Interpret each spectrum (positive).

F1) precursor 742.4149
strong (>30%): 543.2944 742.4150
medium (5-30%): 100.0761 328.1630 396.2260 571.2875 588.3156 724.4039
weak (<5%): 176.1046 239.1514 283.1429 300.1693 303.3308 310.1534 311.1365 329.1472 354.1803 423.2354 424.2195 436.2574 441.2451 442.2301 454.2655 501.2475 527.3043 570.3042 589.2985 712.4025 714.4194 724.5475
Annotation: [M+Na]+ of C40H57N5O7; probably Carfilzomib, CC(C)CC(NC(=O)C(CCc1ccccc1)NC(=O)CN1CCOCC1)C(=O)NC(Cc1ccccc1)C(=O)NC(CC(C)C)C(=O)C1(C)CO1 or a near isomer. Class: Polypeptides. (p = 0.75). Eluted at 7.6 min.
Ranked candidates for C40H57N5O7 [M+Na]+: Carfilzomib, CC(C)CC(NC(=O)C(CCc1ccccc1)NC(=O)CN1CCOCC1)C(=O)NC(Cc1ccccc1)C(=O)NC(CC(C)C)C(=O)C1(C)CO1: 75%; not listed: 25%
Fragment ions: 100.0761 C5H10NO+; 310.1534 C16H21N3NaO2+; 311.1365 C16H20N2NaO3+; 329.1472 C16H22N2NaO4+; 396.2260 C21H31N3NaO3+; 423.2354 C21H36NaO7+; 442.2301 C19H32N5O7+; 543.2944 C30H40N4NaO4+; 588.3156 C31H43N5NaO5+; 714.4194 C39H57N5NaO6+ (CO lost); 724.4039 C40H55N5NaO6+ (H2O lost); 742.4150 C40H57N5NaO7+ (precursor)

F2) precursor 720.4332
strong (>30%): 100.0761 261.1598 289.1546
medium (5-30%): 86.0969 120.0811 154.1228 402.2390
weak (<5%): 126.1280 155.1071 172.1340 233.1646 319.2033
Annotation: [M+H]+ of C40H57N5O7; probably Carfilzomib, CC(C)CC(NC(=O)C(CCc1ccccc1)NC(=O)CN1CCOCC1)C(=O)NC(Cc1ccccc1)C(=O)NC(CC(C)C)C(=O)C1(C)CO1 or a near isomer. Class: Polypeptides. (p = 0.80). Eluted at 7.8 min.
Ranked candidates for C40H57N5O7 [M+H]+: Carfilzomib, CC(C)CC(NC(=O)C(CCc1ccccc1)NC(=O)CN1CCOCC1)C(=O)NC(Cc1ccccc1)C(=O)NC(CC(C)C)C(=O)C1(C)CO1: 80%; not listed: 20%
Fragment ions: 86.0969 C5H12N+; 100.0761 C5H10NO+; 120.0811 C8H10N+; 154.1228 C9H16NO+; 261.1598 C15H21N2O2+; 289.1546 C16H21N2O3+; 402.2390 C22H32N3O4+

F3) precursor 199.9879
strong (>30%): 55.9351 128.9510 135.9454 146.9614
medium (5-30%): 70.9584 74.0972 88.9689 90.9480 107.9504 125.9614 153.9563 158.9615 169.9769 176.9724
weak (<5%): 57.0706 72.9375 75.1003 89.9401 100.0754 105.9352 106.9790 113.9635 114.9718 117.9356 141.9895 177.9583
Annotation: Likely inorganic or metal-containing ion. (p = 0.80). Eluted at 7.9 min.

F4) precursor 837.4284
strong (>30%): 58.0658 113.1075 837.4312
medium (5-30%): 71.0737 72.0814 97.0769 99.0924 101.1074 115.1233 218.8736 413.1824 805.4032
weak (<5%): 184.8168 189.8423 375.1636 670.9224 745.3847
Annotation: Tentatively COC1C=COC2(C)Oc3c(C)c(O)c4c(O)c(c(C=NN5CCCN(C)CC5)c(O)c4c3C2=O)NC(=O)C(C)=CC=CC(C)C(O)C(C)C(O)C(C)C(OC(C)=O)C1C or a related isomer (C44H60N4O12, [M+H]+). (p = 0.52). Eluted at 7.7 min.
Ranked candidates for C44H60N4O12 [M+H]+: Rifametane, CCN(CC)C(C)=NN=Cc1c2c(O)c3c(O)c(C)c4c(c3c1O)C(=O)C(C)(OC=CC(OC)C(C)C(OC(C)=O)C(C)C(O)C(C)C(O)C(C)C=CC=C(C)C(=O)N2)O4: 24%; CCN1CCN(N=Cc2c3c(O)c4c(O)c(C)c5c(c4c2O)C(=O)C(C)(OC=CC(OC)C(C)C(OC(C)=O)C(C)C(O)C(C)C(O)C(C)C=CC=C(C)C(=O)N3)O5)CC1: 23%; COC1C=COC2(C)Oc3c(C)c(O)c4c(O)c(c(C=NN5CCCN(C)CC5)c(O)c4c3C2=O)NC(=O)C(C)=CC=CC(C)C(O)C(C)C(O)C(C)C(OC(C)=O)C1C: 7%; not listed: 46%
Fragment ions: 58.0658 C3H8N+; 72.0814 C4H10N+; 97.0769 C5H9N2+; 99.0924 C5H11N2+; 101.1074 C5H13N2+; 113.1075 C6H13N2+; 115.1233 C6H15N2+; 805.4032 C43H57N4O11+ (CH4O lost); 837.4312 C44H61N4O12+ (precursor)

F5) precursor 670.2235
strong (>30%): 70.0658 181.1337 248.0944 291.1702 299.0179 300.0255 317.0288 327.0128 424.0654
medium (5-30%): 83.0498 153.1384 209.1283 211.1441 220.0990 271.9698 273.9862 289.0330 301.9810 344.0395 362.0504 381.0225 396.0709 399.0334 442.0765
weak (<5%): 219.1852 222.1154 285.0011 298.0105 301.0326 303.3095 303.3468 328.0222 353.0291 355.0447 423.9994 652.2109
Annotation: Tentatively CC(C)CC1C(=O)N2CCCC2C2(O)OC(NC(=O)C3(O)C=C4c5cccc6[nH]c(Br)c(c56)CC4N(C)C3)(C(C)C)C(=O)N12 or a related isomer (C32H40BrN5O6, [M+H]+). Class: Ergoline and derivatives. (p = 0.52). Eluted at 7.7 min.
Ranked candidates for C32H40BrN5O6 [M+H]+: CC(C)CC1C(=O)N2CCCC2C2(O)OC(NC(=O)C3(O)C=C4c5cccc6[nH]c(Br)c(c56)CC4N(C)C3)(C(C)C)C(=O)N12: 26%; CCC(C)C1C(=O)N2CCCC2C2(O)OC(NC(=O)C3(O)C=C4c5cccc6[nH]c(Br)c(c56)CC4N(C)C3)(C(C)C)C(=O)N12 (in silico): 6%; not listed: 68%
Fragment ions: 70.0658 C4H8N+; 83.0498 C5H7O+; 153.1384 C9H17N2+; 181.1337 C10H17N2O+; 209.1283 C11H17N2O2+; 211.1441 C11H19N2O2+; 271.9698 C11H5BrN4+•; 273.9862 C13H9BrNO+; 291.1702 C16H23N2O3+; 299.0179 C15H12BrN2+; 301.9810 C14H9BrNO2+; 317.0288 C15H14BrN2O+; 327.0128 C16H12BrN2O+; 344.0395 C16H15BrN3O+; 353.0291 C18H14BrN2O+; 362.0504 C16H17BrN3O2+; 396.0709 C20H19BrN3O+; 424.0654 C21H19BrN3O2+; 442.0765 C21H21BrN3O3+

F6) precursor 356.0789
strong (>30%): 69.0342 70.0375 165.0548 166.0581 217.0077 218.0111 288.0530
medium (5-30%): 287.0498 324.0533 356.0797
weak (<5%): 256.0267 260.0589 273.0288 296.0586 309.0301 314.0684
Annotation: Likely metal adduct ion. (p = 0.51). Eluted at 7.7 min.

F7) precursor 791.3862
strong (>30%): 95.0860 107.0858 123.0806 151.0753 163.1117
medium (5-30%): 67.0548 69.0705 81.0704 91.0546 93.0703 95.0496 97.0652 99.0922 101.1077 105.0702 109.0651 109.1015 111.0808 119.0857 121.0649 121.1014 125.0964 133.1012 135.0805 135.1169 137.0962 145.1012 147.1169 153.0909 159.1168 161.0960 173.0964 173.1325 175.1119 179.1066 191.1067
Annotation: Tentatively COC1C=COC2(C)Oc3c(C)c(O)c4c(O)c(c5c(c4c3C2=O)=NC2(CCNCC2)N=5)NC(=O)C(C)=CC=CC(C)C(O)C(C)C(O)C(C)C(OC(C)=O)C1C or a related isomer (C42H54N4O11, [M+H]+). (p = 0.52). Eluted at 7.7 min.
Fragment ions: 67.0548 C5H7+; 69.0705 C5H9+; 81.0704 C6H9+; 91.0546 C7H7+; 93.0703 C7H9+; 95.0496 C6H7O+; 95.0860 C7H11+; 97.0652 C6H9O+; 99.0922 C5H11N2+; 101.1077 C5H13N2+; 105.0702 C8H9+; 107.0858 C8H11+; 109.0651 C7H9O+; 109.1015 C8H13+; 111.0808 C7H11O+; 119.0857 C9H11+; 121.0649 C8H9O+; 121.1014 C9H13+; 123.0806 C8H11O+; 125.0964 C8H13O+; 133.1012 C10H13+; 135.0805 C9H11O+; 135.1169 C10H15+; 137.0962 C9H13O+; 145.1012 C11H13+; 147.1169 C11H15+; 151.0753 C9H11O2+; 153.0909 C9H13O2+; 159.1168 C12H15+; 161.0960 C11H13O+; 163.1117 C11H15O+; 173.0964 C12H13O+; 173.1325 C13H17+; 175.1119 C12H15O+; 179.1066 C11H15O2+; 191.1067 C12H15O2+

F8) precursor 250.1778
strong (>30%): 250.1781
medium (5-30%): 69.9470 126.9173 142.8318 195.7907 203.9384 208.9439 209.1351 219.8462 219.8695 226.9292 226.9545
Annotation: The ion is C13H25NNaO2+. Another ion of the same compound would help confirm this. Eluted at 7.7 min.

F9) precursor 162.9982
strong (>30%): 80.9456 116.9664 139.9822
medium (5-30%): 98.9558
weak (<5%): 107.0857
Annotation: Likely inorganic or metal-containing ion. (p = 0.80). Eluted at 7.5 min.

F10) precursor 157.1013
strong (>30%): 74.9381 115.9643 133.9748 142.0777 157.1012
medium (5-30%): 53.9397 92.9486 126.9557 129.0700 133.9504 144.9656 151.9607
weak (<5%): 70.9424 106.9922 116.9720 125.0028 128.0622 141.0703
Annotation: Tentative composition C12H13+. Much of the strong signal is not assigned to this ion. Eluted at 7.9 min.

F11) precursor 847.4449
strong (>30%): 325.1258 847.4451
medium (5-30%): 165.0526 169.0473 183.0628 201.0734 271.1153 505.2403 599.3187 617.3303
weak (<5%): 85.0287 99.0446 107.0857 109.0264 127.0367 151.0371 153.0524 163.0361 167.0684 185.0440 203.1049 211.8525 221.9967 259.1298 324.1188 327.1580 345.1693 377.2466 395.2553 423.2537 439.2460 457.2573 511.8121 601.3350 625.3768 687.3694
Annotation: Tentatively CCC1C=C(C)C(O)CC=CC=C(COC2OC(C)C(O)C(O)C2OC)C(=O)OC(C(C)O)CC=C(C)C=C(C)C1OC1OC(C)(C)C(OC(=O)C(C)C)C(O)C1O or a related isomer (C43H68O15, [M+Na]+). Class: Organooxygen compounds. (p = 0.54). Eluted at 7.5 min.
Ranked candidates for C43H68O15 [M+Na]+: CCC1C=C(C)C(O)CC=CC=C(COC2OC(C)C(O)C(O)C2OC)C(=O)OC(C(C)O)CC=C(C)C=C(C)C1OC1OC(C)(C)C(OC(=O)C(C)C)C(O)C1O: 54%; not listed: 46%
Fragment ions: 85.0287 C4H5O2+; 99.0446 C5H7O2+; 107.0857 C8H11+; 109.0264 C4H6NaO2+; 127.0367 C4H8NaO3+; 151.0371 C6H8NaO3+; 153.0524 C6H10NaO3+; 163.0361 C7H8NaO3+; 165.0526 C7H10NaO3+; 167.0684 C7H12NaO3+; 169.0473 C6H10NaO4+; 183.0628 C7H12NaO4+; 185.0440 C8H9O5+; 201.0734 C7H14NaO5+; 203.1049 C11H16NaO2+; 271.1153 C11H20NaO6+; 324.1188 C14H21NaO7+•; 325.1258 C14H22NaO7+; 327.1580 C18H24NaO4+; 345.1693 C20H25O5+; 377.2466 C24H34NaO2+; 395.2553 C24H36NaO3+; 423.2537 C27H35O4+; 439.2460 C25H36NaO5+; 457.2573 C25H38NaO6+; 505.2403 C25H38NaO9+; 599.3187 C32H48NaO9+; 601.3350 C32H50NaO9+; 617.3303 C32H50NaO10+; 625.3768 C28H58NaO13+; 847.4451 C43H68NaO15+ (precursor)

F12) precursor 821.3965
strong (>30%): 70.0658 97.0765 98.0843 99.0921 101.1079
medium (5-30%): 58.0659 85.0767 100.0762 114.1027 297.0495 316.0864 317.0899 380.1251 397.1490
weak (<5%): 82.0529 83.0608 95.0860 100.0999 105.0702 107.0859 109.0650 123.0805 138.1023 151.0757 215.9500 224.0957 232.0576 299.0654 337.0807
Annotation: Tentatively COC1C=COC2(C)Oc3c(C)c(O)c4c(c3C2=O)C(=O)C(C=NN2CCN(C)CC2)=C(NC(=O)C(C)=CC=CC(C)C(O)C(C)C(O)C(C)C(OC(C)=O)C1C)C4=O (C43H56N4O12, [M+H]+). Class: Naphthofurans. (p = 0.65). Eluted at 7.6 min.
Ranked candidates for C43H56N4O12 [M+H]+: COC1C=COC2(C)Oc3c(C)c(O)c4c(c3C2=O)C(=O)C(C=NN2CCN(C)CC2)=C(NC(=O)C(C)=CC=CC(C)C(O)C(C)C(O)C(C)C(OC(C)=O)C1C)C4=O: 65%; not listed: 35%
Fragment ions: 58.0659 C3H8N+; 70.0658 C4H8N+; 85.0767 C4H9N2+; 95.0860 C7H11+; 97.0765 C5H9N2+; 99.0921 C5H11N2+; 100.0762 C5H10NO+; 101.1079 C5H13N2+; 114.1027 C5H12N3+; 123.0805 C8H11O+; 151.0757 C9H11O2+; 380.1251 C20H18N3O5+; 397.1490 C19H25O9+

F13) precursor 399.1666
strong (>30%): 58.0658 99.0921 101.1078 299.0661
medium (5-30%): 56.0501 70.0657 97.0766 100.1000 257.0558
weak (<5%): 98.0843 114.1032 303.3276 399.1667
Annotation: Tentative composition C20H23N4O5+. May be an in-source fragment. (p = 0.61). Eluted at 7.7 min.
Fragment ions: 56.0501 C3H6N+; 58.0658 C3H8N+; 70.0657 C4H8N+; 97.0766 C5H9N2+; 99.0921 C5H11N2+; 101.1078 C5H13N2+; 257.0558 C13H9N2O4+; 299.0661 C15H11N2O5+; 399.1667 C20H23N4O5+ (precursor)

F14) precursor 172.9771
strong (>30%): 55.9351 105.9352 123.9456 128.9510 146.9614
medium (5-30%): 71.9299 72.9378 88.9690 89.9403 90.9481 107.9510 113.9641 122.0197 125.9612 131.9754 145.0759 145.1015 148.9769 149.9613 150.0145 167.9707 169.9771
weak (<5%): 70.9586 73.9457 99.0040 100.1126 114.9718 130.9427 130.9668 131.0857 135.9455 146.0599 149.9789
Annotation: Likely inorganic or metal-containing ion. (p = 0.80). Eluted at 7.9 min.

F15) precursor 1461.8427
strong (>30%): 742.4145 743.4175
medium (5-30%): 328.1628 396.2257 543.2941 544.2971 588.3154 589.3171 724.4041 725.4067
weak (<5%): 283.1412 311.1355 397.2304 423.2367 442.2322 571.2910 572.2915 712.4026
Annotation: Tentative composition C80H114N10NaO14+. Much of the strong signal is not assigned to this ion. Eluted at 7.6 min.

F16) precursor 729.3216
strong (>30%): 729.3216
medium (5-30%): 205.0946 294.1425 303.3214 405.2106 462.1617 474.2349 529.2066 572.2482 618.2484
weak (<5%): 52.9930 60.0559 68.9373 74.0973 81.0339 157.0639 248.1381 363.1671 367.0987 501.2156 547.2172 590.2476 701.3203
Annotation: Tentative composition C36H46N6NaO9+. (p = 0.69). Eluted at 7.7 min.
Ranked candidates for C36H46N6O9 [M+Na]+: CC1CC2C(=O)OCC(NC(=O)C(Cc3ccccc3)NC(=O)Cc3ccco3)C(=O)N3CCCC3C(=O)N(C)C(C)C(=O)NC(C)C(=O)N2C1 (in silico): 12%; CC1CC2C(=O)OCC(NC(=O)C(Cc3ccccc3)NC(=O)C=CC=CC=O)C(=O)N3CCCC3C(=O)N(C)C(C)C(=O)NC(C)C(=O)N2C1 (in silico): 4%; not listed: 84%
Fragment ions: 74.0973 C4H12N+; 81.0339 C5H5O+; 157.0639 C9H7N3+•; 205.0946 C9H14N2NaO2+; 248.1381 C11H19N3NaO2+; 294.1425 C12H21N3NaO4+; 363.1671 C17H23N4O5+; 462.1617 C20H24N5O8+; 474.2349 C23H32N5O6+; 501.2156 C31H30N2NaO3+; 529.2066 C27H30N4NaO6+; 547.2172 C27H32N4NaO7+; 572.2482 C29H35N5NaO6+; 590.2476 C30H37N3NaO8+; 729.3216 C36H46N6NaO9+ (precursor)

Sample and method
Mass spectrometer: Q Exactive HF
Preparation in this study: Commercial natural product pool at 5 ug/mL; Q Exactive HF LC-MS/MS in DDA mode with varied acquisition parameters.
Dose: 5 ug/mL
Method: DDA, AGC target 1E5
Material: commercial natural products pool
Title: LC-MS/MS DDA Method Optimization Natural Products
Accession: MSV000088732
